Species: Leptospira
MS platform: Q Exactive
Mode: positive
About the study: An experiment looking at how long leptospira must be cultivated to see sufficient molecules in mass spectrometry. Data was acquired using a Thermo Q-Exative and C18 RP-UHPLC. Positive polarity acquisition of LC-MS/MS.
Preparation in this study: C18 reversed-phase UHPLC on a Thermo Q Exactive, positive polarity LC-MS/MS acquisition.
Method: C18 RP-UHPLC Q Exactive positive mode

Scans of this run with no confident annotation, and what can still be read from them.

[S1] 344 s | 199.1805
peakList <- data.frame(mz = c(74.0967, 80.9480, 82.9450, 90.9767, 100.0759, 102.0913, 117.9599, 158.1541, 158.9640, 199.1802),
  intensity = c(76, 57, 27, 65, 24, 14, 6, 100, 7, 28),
  ann = c("C4H12N+", NA, NA, NA, "C5H10NO+ (loss of C6H13N)", "C5H12NO+ (loss of C6H11N)", NA, "C9H20NO+ (loss of C2H3N)", NA, "precursor"))
Tentative composition C11H23N2O+. (p = 0.83)

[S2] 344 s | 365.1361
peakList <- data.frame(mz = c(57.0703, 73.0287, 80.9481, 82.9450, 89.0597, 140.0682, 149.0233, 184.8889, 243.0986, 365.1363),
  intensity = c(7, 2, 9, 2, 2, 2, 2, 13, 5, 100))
Composition C20H22NaO5+; not identified further. Another ion of the same compound would help confirm this.

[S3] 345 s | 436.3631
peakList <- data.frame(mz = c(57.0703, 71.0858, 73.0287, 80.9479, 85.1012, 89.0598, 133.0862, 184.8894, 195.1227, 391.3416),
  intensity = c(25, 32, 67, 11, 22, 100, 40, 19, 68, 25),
  ann = c("C4H9+", "C5H11+", "C3H5O2+", NA, "C6H13+", NA, NA, NA, "C8H19O5+", "C22H47O5+ (loss of CH3NO)"))
Likely formula C23H46O6 ([M+NH4]+, ion C23H50NO6+). (p = 0.89).
Ranked candidates for C23H46O6 [M+NH4]+: CCCCCCCCCCCCCCOCCOCCOCCOCCOC=O (in silico), p=0.21; none of these, p=0.79

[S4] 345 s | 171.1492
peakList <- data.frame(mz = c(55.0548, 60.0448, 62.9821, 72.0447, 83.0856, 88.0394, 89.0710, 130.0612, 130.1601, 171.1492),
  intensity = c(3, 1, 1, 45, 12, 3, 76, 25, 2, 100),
  ann = c("C4H7+", NA, NA, "C3H6NO+ (loss of C6H13N)", "C6H11+ (loss of C3H8N2O)", NA, "C3H9N2O+ (loss of C6H10)", NA, NA, "precursor"))
Tentatively 3-Cyclohexyl-1,1-dimethylurea, CN(C)C(=O)NC1CCCCC1 (C9H18N2O, [M+H]+). (p = 0.53).
Ranked candidates for C9H18N2O [M+H]+: 3-Cyclohexyl-1,1-dimethylurea, CN(C)C(=O)NC1CCCCC1, p=0.53; none of these, p=0.47

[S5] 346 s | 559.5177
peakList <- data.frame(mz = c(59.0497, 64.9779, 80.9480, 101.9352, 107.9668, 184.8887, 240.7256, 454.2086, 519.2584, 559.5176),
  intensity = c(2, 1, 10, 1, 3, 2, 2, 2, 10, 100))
Composition C34H68N2NaO2+; not identified further. Another ion of the same compound would help confirm this.

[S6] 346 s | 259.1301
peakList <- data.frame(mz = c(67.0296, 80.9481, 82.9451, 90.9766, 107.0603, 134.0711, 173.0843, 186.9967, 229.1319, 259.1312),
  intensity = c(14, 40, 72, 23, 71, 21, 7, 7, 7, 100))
Unassigned.

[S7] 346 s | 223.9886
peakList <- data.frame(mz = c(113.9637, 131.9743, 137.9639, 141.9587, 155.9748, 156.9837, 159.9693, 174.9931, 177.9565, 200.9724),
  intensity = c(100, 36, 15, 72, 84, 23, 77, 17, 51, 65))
Reads as inorganic or metal-containing ion. (p = 0.80)

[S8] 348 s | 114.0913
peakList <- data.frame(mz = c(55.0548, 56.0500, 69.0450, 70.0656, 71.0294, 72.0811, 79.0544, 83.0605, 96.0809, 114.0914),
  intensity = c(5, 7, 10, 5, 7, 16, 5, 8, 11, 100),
  ann = c("C4H7+ (loss of C2H5NO)", "C3H6N+ (loss of C3H6O)", NA, "C4H8N+ (loss of C2H4O)", NA, "C4H10N+ (loss of C2H2O)", "C6H7+ (loss of H2O + NH3)", NA, "C6H10N+ (loss of H2O)", "precursor"))
Tentatively Caprolactam, OC1=NCCCCC1 (C6H11NO, [M+H]+). (p = 0.64).
Ranked candidates for C6H11NO [M+H]+: Caprolactam, OC1=NCCCCC1, p=0.64; 4-iminohexan-2-one, CCC(=N)CC(C)=O, p=0.03; none of these, p=0.33
